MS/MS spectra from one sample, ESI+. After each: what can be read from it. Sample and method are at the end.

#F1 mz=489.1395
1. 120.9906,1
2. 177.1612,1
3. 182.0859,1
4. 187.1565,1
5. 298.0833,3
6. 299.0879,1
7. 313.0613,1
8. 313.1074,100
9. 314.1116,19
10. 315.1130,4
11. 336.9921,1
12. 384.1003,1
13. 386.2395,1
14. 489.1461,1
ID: Ion C24H25O11+, likely [M+H]+ of C24H24O11; structure open. Estimated probability 0.74. Eluted at 268 s.
Peak formulas, by exact mass: m/z 313.1074 C18H17O5+

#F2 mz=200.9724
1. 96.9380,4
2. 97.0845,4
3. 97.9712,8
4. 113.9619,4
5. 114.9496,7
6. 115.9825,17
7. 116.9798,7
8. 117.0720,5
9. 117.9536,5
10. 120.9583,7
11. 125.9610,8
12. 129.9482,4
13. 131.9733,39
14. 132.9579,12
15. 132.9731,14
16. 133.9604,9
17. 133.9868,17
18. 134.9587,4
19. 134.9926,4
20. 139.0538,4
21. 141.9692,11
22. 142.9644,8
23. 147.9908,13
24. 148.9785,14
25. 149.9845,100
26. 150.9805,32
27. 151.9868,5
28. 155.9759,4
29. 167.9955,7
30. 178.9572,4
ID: Likely inorganic or metal-containing ion. Estimated probability 0.80. Eluted at 749 s.

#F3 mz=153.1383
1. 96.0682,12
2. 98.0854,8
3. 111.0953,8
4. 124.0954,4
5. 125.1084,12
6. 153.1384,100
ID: Tentative composition C9H17N2+. This spectrum alone may not be enough to confirm it. Eluted at 520 s.

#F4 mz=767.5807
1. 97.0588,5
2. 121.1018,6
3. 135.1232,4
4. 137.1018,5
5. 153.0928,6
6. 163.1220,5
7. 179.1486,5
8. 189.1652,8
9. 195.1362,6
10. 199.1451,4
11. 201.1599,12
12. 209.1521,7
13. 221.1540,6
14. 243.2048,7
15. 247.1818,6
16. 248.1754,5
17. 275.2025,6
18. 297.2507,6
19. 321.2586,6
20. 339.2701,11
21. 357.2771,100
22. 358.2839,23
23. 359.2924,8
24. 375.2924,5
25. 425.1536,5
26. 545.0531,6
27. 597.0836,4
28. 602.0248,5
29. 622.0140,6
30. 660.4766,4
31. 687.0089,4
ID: Ion C48H79O7+, likely [M+H]+ of C48H78O7; structure open. Class: Steroids and steroid derivatives. Estimated probability 0.78. Eluted at 303 s.
Peak formulas, by exact mass: m/z 121.1018 C9H13+; m/z 221.1540 C14H21O2+; m/z 357.2771 C24H37O2+
Structure candidates for C48H78O7 [M+H]+, most likely first: 12% CC(CCC(=O)OC1CCC2(C)C(C1)CC(O)C1C2CCC2(C)C(C(C)CCC(=O)O)CCC12)C1CCC2C3C(O)CC4CC(O)CCC4(C)C3CCC12C; 88% something else

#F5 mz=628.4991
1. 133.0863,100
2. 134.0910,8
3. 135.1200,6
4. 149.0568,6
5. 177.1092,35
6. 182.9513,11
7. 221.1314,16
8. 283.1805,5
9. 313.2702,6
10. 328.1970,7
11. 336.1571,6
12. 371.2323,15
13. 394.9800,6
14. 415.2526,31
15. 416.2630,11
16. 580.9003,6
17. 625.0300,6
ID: Tentative composition C32H70NO10+. This spectrum alone may not be enough to confirm it. Estimated probability 0.62. Eluted at 425 s.
Peak formulas, by exact mass: m/z 133.0863 C6H13O3+; m/z 221.1314 C17H17+; m/z 328.1970 C13H30NO8+; m/z 415.2526 C18H39O10+
Structure candidates for C32H66O10 [M+NH4]+, most likely first: 21% CCCCCCCCCCCCCCOCCOCCOCCOCCOCCOCCOCCOCCOCCO; 79% something else

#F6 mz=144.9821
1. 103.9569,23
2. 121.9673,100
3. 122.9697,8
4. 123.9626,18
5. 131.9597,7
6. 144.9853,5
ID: Likely inorganic or metal-containing ion. Estimated probability 0.80. Eluted at 569 s.

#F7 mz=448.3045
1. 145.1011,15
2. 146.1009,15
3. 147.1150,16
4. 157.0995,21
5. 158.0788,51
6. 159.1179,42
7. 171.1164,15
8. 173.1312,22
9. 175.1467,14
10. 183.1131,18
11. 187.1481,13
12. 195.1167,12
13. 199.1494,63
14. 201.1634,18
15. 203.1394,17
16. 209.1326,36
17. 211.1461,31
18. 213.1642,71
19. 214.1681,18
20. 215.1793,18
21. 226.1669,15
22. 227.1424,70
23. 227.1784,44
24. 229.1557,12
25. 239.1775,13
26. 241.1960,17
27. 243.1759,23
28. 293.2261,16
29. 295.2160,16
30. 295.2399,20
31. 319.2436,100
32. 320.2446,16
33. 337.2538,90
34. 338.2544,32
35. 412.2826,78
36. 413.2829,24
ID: Tentative composition C26H42NO5+. This ion alone may not settle the call. Eluted at 270 s.

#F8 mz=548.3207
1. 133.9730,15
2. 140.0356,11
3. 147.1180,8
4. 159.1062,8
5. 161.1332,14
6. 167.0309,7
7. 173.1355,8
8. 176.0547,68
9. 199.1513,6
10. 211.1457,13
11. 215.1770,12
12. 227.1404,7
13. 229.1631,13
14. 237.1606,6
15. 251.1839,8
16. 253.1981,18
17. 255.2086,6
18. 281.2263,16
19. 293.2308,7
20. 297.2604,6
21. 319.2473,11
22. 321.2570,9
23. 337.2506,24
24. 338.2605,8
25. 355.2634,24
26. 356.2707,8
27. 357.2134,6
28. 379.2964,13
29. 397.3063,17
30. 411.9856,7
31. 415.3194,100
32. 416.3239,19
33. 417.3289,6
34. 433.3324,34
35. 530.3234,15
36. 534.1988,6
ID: Tentative composition C30H46NO8+. Estimated probability 0.66. Eluted at 266 s.
Peak formulas, by exact mass: m/z 161.1332 C12H17+; m/z 176.0547 C6H10NO5+; m/z 281.2263 C21H29+; m/z 319.2473 C17H35O5+; m/z 321.2570 C24H33+; m/z 355.2634 C24H35O2+; m/z 415.3194 C27H43O3+

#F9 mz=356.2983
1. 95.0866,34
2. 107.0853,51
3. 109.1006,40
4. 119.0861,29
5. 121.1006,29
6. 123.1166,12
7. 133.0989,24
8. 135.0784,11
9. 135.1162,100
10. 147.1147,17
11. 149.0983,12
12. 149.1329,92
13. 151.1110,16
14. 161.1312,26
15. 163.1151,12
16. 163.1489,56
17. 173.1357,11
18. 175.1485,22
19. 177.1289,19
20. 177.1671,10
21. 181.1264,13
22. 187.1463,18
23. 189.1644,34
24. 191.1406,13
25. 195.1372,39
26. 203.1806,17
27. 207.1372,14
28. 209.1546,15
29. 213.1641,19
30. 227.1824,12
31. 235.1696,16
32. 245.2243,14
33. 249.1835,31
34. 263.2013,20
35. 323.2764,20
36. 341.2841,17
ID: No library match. Formula: undetermined. By mass alone: 149.1329 C11H17+, 135.1162 C10H15+, 123.1166 C9H15+, 121.1006 C9H13+, 109.1006 C8H13+, 107.0853 C8H11+. Eluted at 383 s.

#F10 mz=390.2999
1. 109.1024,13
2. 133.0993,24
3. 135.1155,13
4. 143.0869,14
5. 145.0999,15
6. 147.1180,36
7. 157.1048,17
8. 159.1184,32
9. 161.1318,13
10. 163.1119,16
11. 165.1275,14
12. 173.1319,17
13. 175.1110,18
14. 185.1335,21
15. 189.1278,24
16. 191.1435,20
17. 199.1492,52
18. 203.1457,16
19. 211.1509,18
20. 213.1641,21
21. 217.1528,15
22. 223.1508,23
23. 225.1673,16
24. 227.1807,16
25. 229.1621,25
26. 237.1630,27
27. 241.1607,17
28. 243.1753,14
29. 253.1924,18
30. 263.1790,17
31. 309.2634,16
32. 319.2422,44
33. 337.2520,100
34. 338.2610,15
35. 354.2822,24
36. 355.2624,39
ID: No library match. Formula: undetermined. Mass differences fit H2O + NH3 to 355.2624. By mass alone: 173.1319 C13H17+, 165.1275 C11H17O+, 163.1119 C11H15O+, 161.1318 C12H17+. Eluted at 287 s.

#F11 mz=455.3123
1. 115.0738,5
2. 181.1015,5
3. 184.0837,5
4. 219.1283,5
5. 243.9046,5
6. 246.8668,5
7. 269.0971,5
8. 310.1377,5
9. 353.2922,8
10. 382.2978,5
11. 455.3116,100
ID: The ion is C27H44NaO4+. This ion alone may not settle the call. Eluted at 399 s.

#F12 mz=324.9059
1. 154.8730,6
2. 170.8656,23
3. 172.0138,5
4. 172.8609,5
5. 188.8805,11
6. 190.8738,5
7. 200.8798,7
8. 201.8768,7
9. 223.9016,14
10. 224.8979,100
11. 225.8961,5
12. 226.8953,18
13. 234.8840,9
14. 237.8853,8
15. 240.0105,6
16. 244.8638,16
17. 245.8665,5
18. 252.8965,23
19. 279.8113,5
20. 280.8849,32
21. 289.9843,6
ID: Likely inorganic or metal-containing ion. Estimated probability 0.80. Eluted at 754 s.

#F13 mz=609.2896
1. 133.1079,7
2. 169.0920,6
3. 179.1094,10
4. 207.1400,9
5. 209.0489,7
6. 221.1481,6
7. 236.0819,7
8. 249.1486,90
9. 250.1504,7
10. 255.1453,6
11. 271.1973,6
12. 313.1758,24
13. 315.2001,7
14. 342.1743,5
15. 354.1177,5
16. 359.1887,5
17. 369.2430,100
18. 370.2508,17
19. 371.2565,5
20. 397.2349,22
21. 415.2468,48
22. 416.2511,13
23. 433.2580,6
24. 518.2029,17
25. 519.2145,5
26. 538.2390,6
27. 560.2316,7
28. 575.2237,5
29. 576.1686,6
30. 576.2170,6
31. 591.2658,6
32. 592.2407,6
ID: Tentative composition C31H45O12+. Estimated probability 0.85. Eluted at 274 s.
Peak formulas, by exact mass: m/z 249.1486 C15H21O3+; m/z 369.2430 C24H33O3+; m/z 370.2508 C24H34O3+•; m/z 415.2468 C25H35O5+; m/z 433.2580 C25H37O6+

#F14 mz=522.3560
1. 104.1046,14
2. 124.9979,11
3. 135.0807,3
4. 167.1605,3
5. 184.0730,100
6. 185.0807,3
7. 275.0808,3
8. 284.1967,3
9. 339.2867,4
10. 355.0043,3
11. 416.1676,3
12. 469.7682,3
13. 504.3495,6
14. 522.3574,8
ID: The ion is C26H53NO7P+. Class: Glycerophospholipids. This scan alone may not settle the call. Estimated probability 0.98. Eluted at 361 s.
Peak formulas, by exact mass: m/z 184.0730 C5H15NO4P+; m/z 522.3574 C26H53NO7P+ precursor

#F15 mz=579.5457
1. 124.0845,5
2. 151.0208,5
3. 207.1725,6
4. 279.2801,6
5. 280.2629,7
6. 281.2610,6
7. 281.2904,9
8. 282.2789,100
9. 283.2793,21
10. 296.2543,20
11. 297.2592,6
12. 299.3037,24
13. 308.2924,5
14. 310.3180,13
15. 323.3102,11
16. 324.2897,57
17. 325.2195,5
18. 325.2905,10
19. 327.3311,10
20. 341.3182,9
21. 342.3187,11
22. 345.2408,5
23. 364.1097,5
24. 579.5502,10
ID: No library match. Formula candidates: C36H71N2O3+, score 0.17. Eluted at 530 s.

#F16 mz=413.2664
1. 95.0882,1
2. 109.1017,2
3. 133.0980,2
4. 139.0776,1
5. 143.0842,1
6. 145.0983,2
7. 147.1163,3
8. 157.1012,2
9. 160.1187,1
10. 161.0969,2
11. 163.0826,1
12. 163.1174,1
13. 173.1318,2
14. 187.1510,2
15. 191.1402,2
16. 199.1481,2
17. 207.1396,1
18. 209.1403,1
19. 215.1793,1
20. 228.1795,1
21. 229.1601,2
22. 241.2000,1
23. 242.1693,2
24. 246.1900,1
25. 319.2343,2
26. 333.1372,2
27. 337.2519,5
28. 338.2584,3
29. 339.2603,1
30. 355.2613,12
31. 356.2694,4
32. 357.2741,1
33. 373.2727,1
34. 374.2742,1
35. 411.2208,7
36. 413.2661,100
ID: Ion C24H38NaO4+, likely [M+Na]+ of C24H38O4; structure open. Class: Steroids and steroid derivatives. Estimated probability 0.85. Eluted at 314 s.
Peak formulas, by exact mass: m/z 109.1017 C8H13+; m/z 147.1163 C11H15+; m/z 157.1012 C12H13+; m/z 161.0969 C11H13O+; m/z 173.1318 C13H17+; m/z 191.1402 C11H20NaO+; m/z 199.1481 C15H19+; m/z 215.1793 C16H23+; m/z 337.2519 C24H33O+ (H5NaO3 lost); m/z 338.2584 C22H35NaO+•; m/z 355.2613 C22H36NaO2+ (C2H2O2 lost); m/z 373.2727 C24H37O3+ (HNaO lost); m/z 413.2661 C24H38NaO4+ precursor
Structure candidates for C24H38O4 [M+Na]+, most likely first: 28% 3a,7k-chenodeoxy-cholic-acid, CC(CCC(=O)O)C1CCC2C3C(=O)CC4CC(O)CCC4(C)C3CCC12C; 11% 12alpha-hydroxy-3-oxo-5beta-cholan-24-oate, CC(CCC(=O)O)C1CCC2C3CCC4CC(=O)CCC4(C)C3CC(O)C12C; 9% 12-Ketolithocholic acid, CC(CCC(=O)O)C1CCC2C3CCC4CC(O)CCC4(C)C3CC(=O)C12C; 5% CC(CCC(=O)O)C1CCC2C3CC(=O)C4CC(O)CCC4(C)C3CCC12C; 47% something else

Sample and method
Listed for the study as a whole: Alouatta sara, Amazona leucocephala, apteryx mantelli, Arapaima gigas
Mass spectrometer: maXis
Method: Kinetex Polar C18, qTOF maXis, positive mode
Extract: methanol, 6x diluted
Dataset: FB-IIN-GNPS Bile acids animal extracts 88 pos
Keywords: bile acids, animal extract
MassIVE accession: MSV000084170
